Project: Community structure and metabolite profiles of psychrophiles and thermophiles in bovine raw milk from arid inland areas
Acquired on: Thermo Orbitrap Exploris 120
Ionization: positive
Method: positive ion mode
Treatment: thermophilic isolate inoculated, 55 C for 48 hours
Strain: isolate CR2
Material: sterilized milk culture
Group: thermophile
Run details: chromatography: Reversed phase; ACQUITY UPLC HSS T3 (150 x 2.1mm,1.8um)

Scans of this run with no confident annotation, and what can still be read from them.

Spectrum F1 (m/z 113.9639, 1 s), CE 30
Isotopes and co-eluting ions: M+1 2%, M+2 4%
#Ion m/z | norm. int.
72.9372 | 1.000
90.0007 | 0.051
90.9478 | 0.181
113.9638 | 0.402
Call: Reads as inorganic or metal-containing ion. Estimated probability 0.80.

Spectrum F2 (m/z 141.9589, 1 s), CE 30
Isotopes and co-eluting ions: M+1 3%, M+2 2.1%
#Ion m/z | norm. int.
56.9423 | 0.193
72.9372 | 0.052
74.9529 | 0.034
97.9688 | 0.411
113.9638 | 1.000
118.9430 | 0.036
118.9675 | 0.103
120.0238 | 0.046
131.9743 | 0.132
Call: Reads as inorganic or metal-containing ion. Estimated probability 0.80.

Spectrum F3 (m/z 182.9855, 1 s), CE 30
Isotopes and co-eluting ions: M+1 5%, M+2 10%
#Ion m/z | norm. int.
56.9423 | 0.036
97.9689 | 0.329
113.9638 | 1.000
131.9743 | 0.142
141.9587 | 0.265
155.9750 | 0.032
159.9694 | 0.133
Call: Reads as inorganic or metal-containing ion. Estimated probability 0.80.

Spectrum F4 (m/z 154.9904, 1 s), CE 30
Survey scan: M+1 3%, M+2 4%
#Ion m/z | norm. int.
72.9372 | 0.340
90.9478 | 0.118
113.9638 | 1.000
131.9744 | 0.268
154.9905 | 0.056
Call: Reads as inorganic or metal-containing ion. Estimated probability 0.80.

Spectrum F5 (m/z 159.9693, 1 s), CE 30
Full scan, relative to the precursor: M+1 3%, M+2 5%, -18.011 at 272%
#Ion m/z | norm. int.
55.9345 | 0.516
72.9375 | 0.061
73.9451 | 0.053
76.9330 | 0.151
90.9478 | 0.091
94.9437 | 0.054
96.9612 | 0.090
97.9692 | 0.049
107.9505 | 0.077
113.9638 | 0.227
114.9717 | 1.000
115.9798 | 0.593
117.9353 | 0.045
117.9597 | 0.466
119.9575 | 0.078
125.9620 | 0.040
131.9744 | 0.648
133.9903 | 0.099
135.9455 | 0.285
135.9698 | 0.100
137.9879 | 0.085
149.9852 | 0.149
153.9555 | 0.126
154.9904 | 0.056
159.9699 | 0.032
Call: Reads as inorganic or metal-containing ion. Estimated probability 0.80.

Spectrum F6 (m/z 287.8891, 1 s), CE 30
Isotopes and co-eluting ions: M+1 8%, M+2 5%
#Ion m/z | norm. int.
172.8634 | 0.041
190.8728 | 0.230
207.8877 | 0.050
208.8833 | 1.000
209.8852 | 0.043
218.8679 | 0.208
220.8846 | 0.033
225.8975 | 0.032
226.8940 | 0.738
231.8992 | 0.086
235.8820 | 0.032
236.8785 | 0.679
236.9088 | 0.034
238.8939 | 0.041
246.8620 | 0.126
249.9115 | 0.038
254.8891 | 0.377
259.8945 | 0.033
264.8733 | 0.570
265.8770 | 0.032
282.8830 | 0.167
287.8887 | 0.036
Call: Reads as inorganic or metal-containing ion. Estimated probability 0.80.

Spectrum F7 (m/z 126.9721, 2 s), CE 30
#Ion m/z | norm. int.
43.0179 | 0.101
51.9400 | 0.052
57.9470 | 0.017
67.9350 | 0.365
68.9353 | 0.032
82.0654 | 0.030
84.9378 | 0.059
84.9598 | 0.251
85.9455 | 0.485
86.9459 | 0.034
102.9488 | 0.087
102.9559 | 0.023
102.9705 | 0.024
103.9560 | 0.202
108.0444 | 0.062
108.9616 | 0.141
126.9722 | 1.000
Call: Reads as inorganic or metal-containing ion. Estimated probability 0.80.

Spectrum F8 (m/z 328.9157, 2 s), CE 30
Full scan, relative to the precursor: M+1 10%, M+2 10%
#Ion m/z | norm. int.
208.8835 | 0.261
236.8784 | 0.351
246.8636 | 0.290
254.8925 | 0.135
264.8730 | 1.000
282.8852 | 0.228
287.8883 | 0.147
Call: Reads as inorganic or metal-containing ion. Estimated probability 0.80.

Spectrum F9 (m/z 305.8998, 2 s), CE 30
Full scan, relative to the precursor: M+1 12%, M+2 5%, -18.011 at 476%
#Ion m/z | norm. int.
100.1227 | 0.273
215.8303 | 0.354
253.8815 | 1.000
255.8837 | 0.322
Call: Reads as inorganic or metal-containing ion. Estimated probability 0.65.

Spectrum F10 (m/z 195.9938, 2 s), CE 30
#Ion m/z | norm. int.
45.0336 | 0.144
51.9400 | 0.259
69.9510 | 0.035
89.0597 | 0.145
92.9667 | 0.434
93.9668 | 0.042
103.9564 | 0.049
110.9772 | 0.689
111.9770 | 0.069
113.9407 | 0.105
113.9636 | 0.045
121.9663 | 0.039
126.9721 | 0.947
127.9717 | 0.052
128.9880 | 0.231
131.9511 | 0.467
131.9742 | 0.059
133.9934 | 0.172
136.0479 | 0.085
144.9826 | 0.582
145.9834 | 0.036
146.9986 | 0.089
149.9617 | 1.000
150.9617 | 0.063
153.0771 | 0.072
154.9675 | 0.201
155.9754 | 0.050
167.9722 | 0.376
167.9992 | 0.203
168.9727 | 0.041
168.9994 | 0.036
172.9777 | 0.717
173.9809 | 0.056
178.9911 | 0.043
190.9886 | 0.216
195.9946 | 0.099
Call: Reads as inorganic or metal-containing ion. Estimated probability 0.80.

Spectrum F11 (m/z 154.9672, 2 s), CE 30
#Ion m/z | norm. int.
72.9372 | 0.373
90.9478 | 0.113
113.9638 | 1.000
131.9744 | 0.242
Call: Reads as inorganic or metal-containing ion. Estimated probability 0.80. The spectrum may be mixed.

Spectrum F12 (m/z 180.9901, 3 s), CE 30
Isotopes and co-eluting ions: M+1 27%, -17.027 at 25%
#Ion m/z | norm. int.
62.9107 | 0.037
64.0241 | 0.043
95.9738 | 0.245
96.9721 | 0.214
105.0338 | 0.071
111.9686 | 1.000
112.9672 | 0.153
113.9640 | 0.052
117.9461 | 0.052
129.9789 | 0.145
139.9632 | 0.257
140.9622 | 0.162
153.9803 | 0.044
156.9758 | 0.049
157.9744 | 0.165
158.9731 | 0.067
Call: Reads as inorganic or metal-containing ion. Estimated probability 0.80.

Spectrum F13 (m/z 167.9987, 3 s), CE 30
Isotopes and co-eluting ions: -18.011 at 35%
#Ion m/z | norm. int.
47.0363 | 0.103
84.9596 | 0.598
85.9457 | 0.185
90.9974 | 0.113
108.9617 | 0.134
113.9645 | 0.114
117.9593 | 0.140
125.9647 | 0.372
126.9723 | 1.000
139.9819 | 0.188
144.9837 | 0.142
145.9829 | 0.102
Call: Reads as inorganic or metal-containing ion. Estimated probability 0.80.

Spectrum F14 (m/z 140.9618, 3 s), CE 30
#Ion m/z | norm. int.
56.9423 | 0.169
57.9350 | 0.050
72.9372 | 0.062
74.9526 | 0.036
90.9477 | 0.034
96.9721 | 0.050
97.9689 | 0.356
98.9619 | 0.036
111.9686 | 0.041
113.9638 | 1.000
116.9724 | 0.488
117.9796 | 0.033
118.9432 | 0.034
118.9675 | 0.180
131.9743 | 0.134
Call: Reads as inorganic or metal-containing ion. Estimated probability 0.80. The spectrum may be mixed.

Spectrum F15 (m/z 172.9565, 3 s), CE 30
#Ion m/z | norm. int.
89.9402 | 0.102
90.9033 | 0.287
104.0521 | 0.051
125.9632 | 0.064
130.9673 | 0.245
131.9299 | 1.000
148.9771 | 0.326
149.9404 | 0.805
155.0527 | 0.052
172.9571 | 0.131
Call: Reads as inorganic or metal-containing ion. Estimated probability 0.80. The spectrum may be mixed.

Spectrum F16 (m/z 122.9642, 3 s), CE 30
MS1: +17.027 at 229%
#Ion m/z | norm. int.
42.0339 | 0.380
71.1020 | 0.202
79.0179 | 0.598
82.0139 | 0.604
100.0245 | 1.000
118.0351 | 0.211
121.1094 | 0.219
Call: Formula: undetermined. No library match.
